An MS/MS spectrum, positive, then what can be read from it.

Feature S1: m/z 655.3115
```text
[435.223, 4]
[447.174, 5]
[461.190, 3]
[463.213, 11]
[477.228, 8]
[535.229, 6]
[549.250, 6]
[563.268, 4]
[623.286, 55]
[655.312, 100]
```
Mass differences fit CH4O to 623.286. Assigned ions: 623.286 C36H39N4O6+, 549.250 C33H33N4O4+, 447.174 C34H23O+, 435.223 C21H31N4O6+. Best ion formula, uncertain: C37H43N4O7+. Confidence 0.80. Energy setting: 27.5.
